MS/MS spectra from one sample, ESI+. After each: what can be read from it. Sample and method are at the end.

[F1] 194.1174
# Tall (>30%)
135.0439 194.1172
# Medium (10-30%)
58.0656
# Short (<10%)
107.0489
C11H16NO2+; most likely C11H16NO2 as [M]+. No structure assigned. It comes off at 1.7 min.
Candidates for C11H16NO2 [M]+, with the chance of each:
(4-carboxyphenyl)methyl-trimethylazanium, C[N+](C)(C)Cc1ccc(C(=O)O)cc1 (0.50)
(3-carboxyphenyl)methyl-trimethylazanium, C[N+](C)(C)Cc1cccc(C(=O)O)c1 (0.06)
not listed (0.44)
Peak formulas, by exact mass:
m/z 58.0656 C3H8N+
m/z 135.0439 C8H7O2+
m/z 194.1172 C11H16NO2+ (precursor)

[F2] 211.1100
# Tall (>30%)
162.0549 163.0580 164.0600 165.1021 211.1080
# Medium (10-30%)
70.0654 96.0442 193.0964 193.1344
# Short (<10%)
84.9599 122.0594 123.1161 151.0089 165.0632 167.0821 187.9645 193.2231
Low-mass fragments fit 123.1161 C9H15+. No confident formula. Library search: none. It comes off at 1.6 min.

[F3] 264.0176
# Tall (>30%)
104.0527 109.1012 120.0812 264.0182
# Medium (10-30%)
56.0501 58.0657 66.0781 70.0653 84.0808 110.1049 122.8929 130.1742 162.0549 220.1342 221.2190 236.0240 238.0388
Losses from the precursor: CO to 236.0240. Low-mass fragments fit 70.0653 C4H8N+, 58.0657 C3H8N+, 56.0501 C3H6N+. No confident formula. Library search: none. It comes off at 1.5 min.

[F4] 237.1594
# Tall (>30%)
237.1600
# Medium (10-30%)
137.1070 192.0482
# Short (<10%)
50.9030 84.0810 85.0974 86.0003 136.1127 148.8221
Best ion formula, uncertain: C13H21N2O2+. This scan alone may not settle the call. It comes off at 1.8 min.

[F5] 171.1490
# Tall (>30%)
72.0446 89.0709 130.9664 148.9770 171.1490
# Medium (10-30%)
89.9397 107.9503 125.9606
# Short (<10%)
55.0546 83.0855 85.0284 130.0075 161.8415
Tentatively 3-Cyclohexyl-1,1-dimethylurea, CN(C)C(=O)NC1CCCCC1 (C9H18N2O, [M+H]+). It comes off at 1.7 min.

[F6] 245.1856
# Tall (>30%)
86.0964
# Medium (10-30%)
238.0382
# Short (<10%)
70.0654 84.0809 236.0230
[M+H]+ of C12H24N2O3; a weak lead is Leucylleucine, CC(C)CC(N)C(=O)NC(CC(C)C)C(=O)O or something close to it. It comes off at 1.6 min.
Candidates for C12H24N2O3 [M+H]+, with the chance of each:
Leucylleucine, CC(C)CC(N)C(=O)NC(CC(C)C)C(=O)O (0.53)
H-Leu-Ile-OH, CCC(C)C(NC(=O)C(N)CC(C)C)C(=O)O (0.05)
H-Ile-Leu-OH, CCC(C)C(N)C(=O)NC(CC(C)C)C(=O)O (0.04)
Isoleucylisoleucine, CCC(C)C(N)C(=O)NC(C(=O)O)C(C)CC (0.03)
not listed (0.35)
Peak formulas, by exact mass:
m/z 70.0654 C4H8N+
m/z 84.0809 C5H10N+
m/z 86.0964 C5H12N+

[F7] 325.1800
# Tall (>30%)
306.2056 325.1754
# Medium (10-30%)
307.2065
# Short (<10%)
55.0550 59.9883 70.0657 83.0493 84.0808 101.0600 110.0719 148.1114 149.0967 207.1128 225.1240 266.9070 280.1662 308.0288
Low-mass fragments fit 148.1114 C10H14N+, 101.0600 C5H9O2+, 84.0808 C5H10N+, 83.0493 C5H7O+, 70.0657 C4H8N+. Often a marker: 84.0808 (lysine or pipecolate immonium); isomers are possible. No confident formula. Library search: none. It comes off at 1.8 min.

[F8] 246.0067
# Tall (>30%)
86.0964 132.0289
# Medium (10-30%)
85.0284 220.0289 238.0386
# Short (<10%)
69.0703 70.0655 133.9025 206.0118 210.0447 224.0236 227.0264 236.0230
Low-mass fragments fit 85.0284 C4H5O2+. No confident formula. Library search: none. It comes off at 1.7 min.

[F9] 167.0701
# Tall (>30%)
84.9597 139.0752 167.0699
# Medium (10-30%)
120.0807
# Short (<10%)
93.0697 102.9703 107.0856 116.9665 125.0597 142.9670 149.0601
Losses from the precursor: CO to 139.0752. Low-mass fragments fit 107.0856 C8H11+. No confident formula. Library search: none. It comes off at 1.5 min.

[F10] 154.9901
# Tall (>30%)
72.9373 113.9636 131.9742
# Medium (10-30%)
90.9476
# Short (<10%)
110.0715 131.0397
Likely inorganic or metal-containing ion. It comes off at 1.5 min.

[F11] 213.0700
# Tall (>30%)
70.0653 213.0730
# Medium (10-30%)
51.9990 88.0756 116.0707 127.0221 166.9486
Low-mass fragments fit 88.0756 C4H10NO+, 70.0653 C4H8N+. Often a marker: 70.0653 (proline immonium); isomers are possible. No confident formula. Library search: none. It comes off at 1.8 min.

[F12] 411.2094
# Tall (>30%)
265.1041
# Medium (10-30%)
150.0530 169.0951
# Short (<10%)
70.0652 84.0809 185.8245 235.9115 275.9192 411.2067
C18H32N2NaO7+; most likely C18H32N2O7 as [M+Na]+. No structure assigned. Class: Carboxylic acids and derivatives. Another ion of the same compound would help confirm this. It comes off at 1.9 min.
Peak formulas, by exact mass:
m/z 70.0652 C4H8N+
m/z 84.0809 C5H10N+
m/z 150.0530 C6H9NNaO2+
m/z 169.0951 C6H14N2NaO2+
m/z 265.1041 C12H18NaO5+
m/z 411.2067 C18H32N2NaO7+ (precursor)

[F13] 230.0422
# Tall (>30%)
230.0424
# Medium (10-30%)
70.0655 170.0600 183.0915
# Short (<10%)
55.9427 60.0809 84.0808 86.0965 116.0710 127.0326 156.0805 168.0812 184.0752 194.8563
Best ion formula, uncertain: C10H9NNaO4+. Another ion of the same compound would help confirm this. It comes off at 1.5 min.

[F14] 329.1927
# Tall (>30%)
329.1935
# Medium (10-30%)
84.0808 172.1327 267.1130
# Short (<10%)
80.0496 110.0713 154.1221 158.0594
Low-mass fragments fit 110.0713 C5H8N3+, 84.0808 C5H10N+, 80.0496 C5H6N+. Often a marker: 110.0713 (histidine immonium), 84.0808 (lysine or pipecolate immonium); isomers are possible. No confident formula. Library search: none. It comes off at 1.8 min.

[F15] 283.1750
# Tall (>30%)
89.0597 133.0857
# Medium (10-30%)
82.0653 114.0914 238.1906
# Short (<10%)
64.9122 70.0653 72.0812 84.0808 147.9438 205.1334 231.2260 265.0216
Tentatively Hexaethylene glycol, OCCOCCOCCOCCOCCOCCO (C12H26O7, [M+H]+). This scan alone may not settle the call. It comes off at 1.7 min.
Candidates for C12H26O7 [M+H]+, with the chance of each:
Hexaethylene glycol, OCCOCCOCCOCCOCCOCCO (0.59)
COC(COCCOCCOCCOCCO)OC (0.04)
not listed (0.37)
Peak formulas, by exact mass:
m/z 89.0597 C4H9O2+
m/z 133.0857 C6H13O3+

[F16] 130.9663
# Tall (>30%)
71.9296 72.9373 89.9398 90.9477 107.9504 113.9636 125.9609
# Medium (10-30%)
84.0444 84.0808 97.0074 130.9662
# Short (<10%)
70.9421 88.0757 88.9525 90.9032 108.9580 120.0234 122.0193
Likely inorganic or metal-containing ion. It comes off at 1.7 min.

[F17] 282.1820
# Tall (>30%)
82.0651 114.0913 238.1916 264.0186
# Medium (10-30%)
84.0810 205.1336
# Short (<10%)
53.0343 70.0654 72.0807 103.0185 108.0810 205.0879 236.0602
Losses from the precursor: CO2 to 238.1916. Low-mass fragments fit 114.0913 C6H12NO+, 108.0810 C7H10N+, 84.0810 C5H10N+, 82.0651 C5H8N+, 72.0807 C4H10N+, 70.0654 C4H8N+. Often a marker: 84.0810 (lysine or pipecolate immonium); isomers are possible. Formula candidates: C14H24N3O3+ (score 0.18, explains 74%). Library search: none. It comes off at 1.5 min.

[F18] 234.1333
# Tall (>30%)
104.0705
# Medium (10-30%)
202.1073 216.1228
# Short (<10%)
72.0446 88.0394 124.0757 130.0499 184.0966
Tentatively Methyl pantothenate, COC(=O)CCNC(=O)C(O)C(C)(C)CO (C10H19NO5, [M+H]+). It comes off at 1.6 min.
Candidates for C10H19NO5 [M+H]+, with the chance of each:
Methyl pantothenate, COC(=O)CCNC(=O)C(O)C(C)(C)CO (0.64)
not listed (0.36)
Peak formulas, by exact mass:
m/z 88.0394 C3H6NO2+
m/z 104.0705 C4H10NO2+
m/z 130.0499 C5H8NO3+
m/z 184.0966 C9H14NO3+
m/z 202.1073 C9H16NO4+
m/z 216.1228 C10H18NO4+

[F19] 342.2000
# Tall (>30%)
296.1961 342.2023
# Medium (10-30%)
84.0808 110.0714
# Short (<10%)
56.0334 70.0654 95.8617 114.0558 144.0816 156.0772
Best ion formula, uncertain: C16H28N3O5+. It comes off at 1.9 min.
Peak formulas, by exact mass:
m/z 70.0654 C4H8N+
m/z 84.0808 C5H10N+
m/z 110.0714 C5H8N3+
m/z 114.0558 C5H8NO2+
m/z 144.0816 C10H10N+
m/z 156.0772 C6H10N3O2+
m/z 296.1961 C15H26N3O3+
m/z 342.2023 C16H28N3O5+ (precursor)

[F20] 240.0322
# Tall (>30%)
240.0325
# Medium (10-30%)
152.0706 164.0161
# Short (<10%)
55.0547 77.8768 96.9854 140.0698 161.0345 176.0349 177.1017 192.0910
C10H10NO4S+; most likely C10H9NO4S as [M+H]+. No structure assigned. It comes off at 1.6 min.
Candidates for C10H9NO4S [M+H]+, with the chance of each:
7-Amino-4-hydroxynaphthalene-2-sulfonic acid, Nc1ccc2c(O)cc(S(=O)(=O)O)cc2c1 (0.13)
not listed (0.87)
Peak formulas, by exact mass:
m/z 55.0547 C4H7+
m/z 140.0698 C7H10NO2+
m/z 152.0706 C8H10NO2+
m/z 164.0161 C8H6NOS+
m/z 176.0349 C9H6NO3+
m/z 240.0325 C10H10NO4S+ (precursor)

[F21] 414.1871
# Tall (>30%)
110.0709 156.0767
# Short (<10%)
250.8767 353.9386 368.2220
Best ion formula, uncertain: C18H28N3O8+. This scan alone may not settle the call. It comes off at 1.7 min.
Candidates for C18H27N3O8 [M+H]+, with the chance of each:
CC(C)OC(=O)CC(O)(CC(=O)NC(Cc1cnc[nH]1)C(=O)O)C(=O)OC(C)C (in silico) (0.09)
CC(C)OC(=O)CC(O)(CC(=O)OC(C)C)C(=O)NC(Cc1cnc[nH]1)C(=O)O (in silico) (0.05)
not listed (0.86)
Peak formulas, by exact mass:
m/z 110.0709 C5H8N3+
m/z 156.0767 C6H10N3O2+

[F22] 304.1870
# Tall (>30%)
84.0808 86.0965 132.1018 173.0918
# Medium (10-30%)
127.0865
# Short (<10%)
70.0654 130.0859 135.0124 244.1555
Best ion formula, uncertain: C13H26N3O5+. It comes off at 1.9 min.
Peak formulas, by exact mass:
m/z 70.0654 C4H8N+
m/z 84.0808 C5H10N+
m/z 86.0965 C5H12N+
m/z 127.0865 C6H11N2O+
m/z 130.0859 C6H12NO2+
m/z 132.1018 C6H14NO2+
m/z 173.0918 C7H13N2O3+

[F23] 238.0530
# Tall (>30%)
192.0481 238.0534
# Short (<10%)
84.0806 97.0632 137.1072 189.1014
C11H12NO3S+; most likely C11H11NO3S as [M+H]+. No structure assigned. This scan alone may not settle the call. It comes off at 1.8 min.
Peak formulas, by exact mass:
m/z 192.0481 C10H10NOS+
m/z 238.0534 C11H12NO3S+ (precursor)

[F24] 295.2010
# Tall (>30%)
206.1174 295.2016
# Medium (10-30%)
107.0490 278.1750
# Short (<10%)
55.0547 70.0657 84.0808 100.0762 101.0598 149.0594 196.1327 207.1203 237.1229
The ion is C16H27N2O3+. This scan alone may not settle the call. It comes off at 1.7 min.
Peak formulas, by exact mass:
m/z 84.0808 C5H10N+
m/z 107.0490 C7H7O+
m/z 149.0594 C9H9O2+
m/z 196.1327 C11H18NO2+
m/z 206.1174 C12H16NO2+
m/z 237.1229 C12H17N2O3+
m/z 278.1750 C16H24NO3+
m/z 295.2016 C16H27N2O3+ (precursor)

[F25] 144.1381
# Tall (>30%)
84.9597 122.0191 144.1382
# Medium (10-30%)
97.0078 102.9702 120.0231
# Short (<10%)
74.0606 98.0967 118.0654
The ion is C8H18NO+. Some main peaks are unassigned, so the spectrum may be mixed. It comes off at 1.9 min.

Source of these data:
Source: Mus musculus
Mass spectrometer: Q Exactive
Preparation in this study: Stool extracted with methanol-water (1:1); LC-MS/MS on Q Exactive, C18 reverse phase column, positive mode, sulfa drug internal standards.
Sample metadata: latitude and longitude as deposited: 42.06 N, 87.67 W; treatment: MV; material: stool; method: C18 reverse phase, positive mode, Q Exactive; strain: C57BL/6N; sleep: sleep deprivation; extract: methanol-water (1:1); time: surgery
Dataset: ONR Primary - Stool
Accession: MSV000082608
